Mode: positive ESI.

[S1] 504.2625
70.065 45% = C4H8N+
72.081 63% = C4H10N+
74.060 11% = C3H8NO+
84.044 14% = C4H6NO+
84.081 11% = C5H10N+
86.096 100% = C5H12N+
102.055 12% = C4H8NO2+
110.071 15% = C5H8N3+
116.071 11% = C5H10NO2+
120.081 15% = C8H10N+
129.102 19% = C6H13N2O+
136.076 17% = C8H10NO+
143.118 16% = C7H15N2O+
171.113 11% = C8H15N2O2+
173.131 15%
187.072 10% = C7H11N2O4+
187.108 11% = C8H15N2O3+
201.123 18% = C9H17N2O3+
Annotation: Ion formula probably C21H38N5O9+. tR 1.8 min.

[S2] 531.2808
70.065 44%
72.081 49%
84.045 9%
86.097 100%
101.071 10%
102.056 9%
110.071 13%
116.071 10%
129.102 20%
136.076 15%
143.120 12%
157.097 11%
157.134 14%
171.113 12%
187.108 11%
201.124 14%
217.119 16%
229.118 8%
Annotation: Low-mass fragments fit 116.071 C5H10NO2+, 102.056 C4H8NO2+, 101.071 C4H9N2O+, 86.097 C5H12N+, 84.045 C4H6NO+, 72.081 C4H10N+, 70.065 C4H8N+. tR 1.9 min.

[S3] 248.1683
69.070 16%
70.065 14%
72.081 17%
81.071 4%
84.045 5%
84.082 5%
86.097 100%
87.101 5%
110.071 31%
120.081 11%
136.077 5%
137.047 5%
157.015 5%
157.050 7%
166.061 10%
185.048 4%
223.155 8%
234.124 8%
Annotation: Low-mass fragments fit 86.097 C5H12N+, 84.082 C5H10N+, 72.081 C4H10N+, 70.065 C4H8N+, 69.070 C5H9+. tR 2.3 min.

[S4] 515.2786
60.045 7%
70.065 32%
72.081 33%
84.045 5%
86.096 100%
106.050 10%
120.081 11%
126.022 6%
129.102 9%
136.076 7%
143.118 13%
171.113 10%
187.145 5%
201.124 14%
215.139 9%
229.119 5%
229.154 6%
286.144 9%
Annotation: Low-mass fragments fit 120.081 C8H10N+, 106.050 C3H8NO3+, 86.096 C5H12N+, 84.045 C4H6NO+, 72.081 C4H10N+, 70.065 C4H8N+, 60.045 C2H6NO+. tR 2.6 min.

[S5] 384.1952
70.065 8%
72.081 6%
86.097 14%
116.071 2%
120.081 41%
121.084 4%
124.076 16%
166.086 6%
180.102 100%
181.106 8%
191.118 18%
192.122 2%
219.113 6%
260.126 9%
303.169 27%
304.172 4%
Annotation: Candidate ion formulas, none certain: C18H30N3O4S+ 0.16. Low-mass fragments fit 120.081 C8H10N+, 86.097 C5H12N+, 72.081 C4H10N+, 70.065 C4H8N+. tR 2.7 min.

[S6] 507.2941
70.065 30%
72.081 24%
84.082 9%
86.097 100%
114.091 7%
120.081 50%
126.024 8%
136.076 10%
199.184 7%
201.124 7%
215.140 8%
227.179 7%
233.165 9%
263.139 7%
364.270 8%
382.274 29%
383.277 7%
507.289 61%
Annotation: Low-mass fragments fit 120.081 C8H10N+, 86.097 C5H12N+, 84.082 C5H10N+, 72.081 C4H10N+, 70.065 C4H8N+. tR 2.9 min.

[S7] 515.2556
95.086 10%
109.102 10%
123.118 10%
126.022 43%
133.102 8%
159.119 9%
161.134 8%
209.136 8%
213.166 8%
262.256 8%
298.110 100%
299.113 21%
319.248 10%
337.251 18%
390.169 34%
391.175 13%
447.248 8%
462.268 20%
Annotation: Low-mass fragments fit 133.102 C10H13+, 95.086 C7H11+. tR 4.7 min.

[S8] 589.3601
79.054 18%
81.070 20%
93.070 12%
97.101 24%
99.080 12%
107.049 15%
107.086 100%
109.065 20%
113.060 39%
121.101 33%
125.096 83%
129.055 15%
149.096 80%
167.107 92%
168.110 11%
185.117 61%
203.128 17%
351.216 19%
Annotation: Candidate ion formulas, none certain: C30H53O11+ 0.16. Low-mass fragments fit 121.101 C9H13+, 107.086 C8H11+, 97.101 C7H13+, 93.070 C7H9+, 81.070 C6H9+, 79.054 C6H7+. tR 5.0 min.

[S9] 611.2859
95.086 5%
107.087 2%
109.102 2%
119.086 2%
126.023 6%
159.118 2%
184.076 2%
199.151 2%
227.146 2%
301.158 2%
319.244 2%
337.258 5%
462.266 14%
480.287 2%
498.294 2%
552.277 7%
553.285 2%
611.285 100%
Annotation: Low-mass fragments fit 119.086 C9H11+, 109.102 C8H13+, 107.087 C8H11+, 95.086 C7H11+. tR 5.1 min.

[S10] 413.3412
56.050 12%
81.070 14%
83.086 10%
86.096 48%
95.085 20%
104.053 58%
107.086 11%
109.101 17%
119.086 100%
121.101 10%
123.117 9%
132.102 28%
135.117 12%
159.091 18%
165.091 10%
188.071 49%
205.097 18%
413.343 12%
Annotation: Low-mass fragments fit 159.091 C10H11N2+, 135.117 C10H15+, 123.117 C9H15+, 121.101 C9H13+, 119.086 C9H11+, 109.101 C8H13+, 107.086 C8H11+, 95.085 C7H11+, 86.096 C5H12N+, 83.086 C6H11+, 81.070 C6H9+, 56.050 C3H6N+. tR 5.6 min.

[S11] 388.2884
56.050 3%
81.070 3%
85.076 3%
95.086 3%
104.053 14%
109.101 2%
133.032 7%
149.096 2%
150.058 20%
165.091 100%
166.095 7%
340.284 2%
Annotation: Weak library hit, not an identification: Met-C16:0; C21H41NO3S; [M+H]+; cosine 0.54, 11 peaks. Candidate ion formulas, none certain: C21H42NO3S+ 0.65. Top candidate: [M+H]+ of C21H41NO3S. If C21H42NO3S+: peaks explained: 165.091 C10H13O2+, 150.058 C5H12NO2S+, 133.032 C5H9O2S+, 104.053 C4H10NS+. tR 5.7 min.

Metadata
Source: Mus musculus
Acquired on: Q-Exactive
Preparation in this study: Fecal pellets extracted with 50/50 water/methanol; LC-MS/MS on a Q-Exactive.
Sample: genotype: LDLR knockout; treatment: intermittent hypoxia (IHH); material: feces; cage: 1; extract: 50/50 water/methanol; setting: In chamber; medium: high-fat diet; dose: 8 weeks; latitude and longitude as deposited: 32.84 N, 117.26 W; time: collection 2
Title: Mouse Fecal Metabolites
Keywords: Mouse, Fecal, Feces
